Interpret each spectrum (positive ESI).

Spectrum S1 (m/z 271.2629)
103.0740=100.0 <C5H11O2+ (C12H24 lost)>; 117.0904=27.3 <C6H13O2+ (C11H22 lost)>; 118.0970=17.6; 118.9577=6.9; 142.9355=15.0; 211.9593=16.6; 215.8542=24.8; 220.8641=6.8; 237.2035=4.5
ID: Best ion formula, uncertain: C17H35O2+. tR 55 s.
Possible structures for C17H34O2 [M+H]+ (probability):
Ethyl pentadecanoate, CCCCCCCCCCCCCCC(=O)OCC: 0.20
Methyl hexadecanoate, CCCCCCCCCCCCCCCC(=O)OC: 0.05
something else: 0.75

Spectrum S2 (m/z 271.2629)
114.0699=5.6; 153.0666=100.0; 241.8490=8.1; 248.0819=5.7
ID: Best ion formula, uncertain: C17H35O2+. Some main peaks are unassigned, so the spectrum may be mixed. tR 107 s.

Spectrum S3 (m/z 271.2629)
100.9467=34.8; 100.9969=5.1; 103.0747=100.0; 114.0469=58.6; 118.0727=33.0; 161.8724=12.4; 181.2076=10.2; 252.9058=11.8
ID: C17H35O2+; most likely C17H34O2 as [M+H]+. No structure assigned. tR 131 s.

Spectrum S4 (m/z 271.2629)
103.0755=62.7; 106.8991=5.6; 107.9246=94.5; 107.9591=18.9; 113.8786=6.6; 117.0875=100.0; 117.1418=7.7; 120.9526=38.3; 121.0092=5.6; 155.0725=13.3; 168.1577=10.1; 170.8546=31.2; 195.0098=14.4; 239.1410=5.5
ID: Best ion formula, uncertain: C17H35O2+. Some main peaks are unassigned, so the spectrum may be mixed. tR 177 s.

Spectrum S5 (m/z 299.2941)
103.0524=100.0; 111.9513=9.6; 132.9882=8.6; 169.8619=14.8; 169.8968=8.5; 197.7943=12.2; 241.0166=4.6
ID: Best ion formula, uncertain: C19H39O2+. A better scan would help confirm this. Some main peaks are unassigned, so the spectrum may be mixed. tR 199 s.

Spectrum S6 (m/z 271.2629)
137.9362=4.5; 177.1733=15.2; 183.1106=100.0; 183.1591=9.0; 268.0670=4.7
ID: Best ion formula, uncertain: C17H35O2+. Some main peaks are unassigned, so the spectrum may be mixed. tR 223 s.

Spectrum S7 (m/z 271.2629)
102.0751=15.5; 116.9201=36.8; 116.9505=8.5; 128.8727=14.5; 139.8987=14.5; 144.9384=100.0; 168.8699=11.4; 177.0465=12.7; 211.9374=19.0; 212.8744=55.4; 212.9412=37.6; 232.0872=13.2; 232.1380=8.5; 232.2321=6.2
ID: Best ion formula, uncertain: C17H35O2+. A better scan would help confirm this. Some main peaks are unassigned, so the spectrum may be mixed. tR 284 s.

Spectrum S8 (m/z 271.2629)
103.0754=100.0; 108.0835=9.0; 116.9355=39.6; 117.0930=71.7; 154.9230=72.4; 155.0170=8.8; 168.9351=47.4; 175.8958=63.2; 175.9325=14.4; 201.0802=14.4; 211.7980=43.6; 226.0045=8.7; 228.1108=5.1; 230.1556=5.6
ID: C17H35O2+; most likely C17H34O2 as [M+H]+. No structure assigned. Some main peaks are unassigned, so the spectrum may be mixed. tR 294 s.

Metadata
Organism or sample type: Mostuea brunonis
Acquired on: Agilent 6530 QTOF
Preparation in this study: Stem alkaloid extract analysed on an Agilent 6530 QTOF.
This injection: material: stem; method: Agilent 6530 QTOF; extract: alkaloid extract
Title: Mostuea brunonis stem alkaloid extract
Accession: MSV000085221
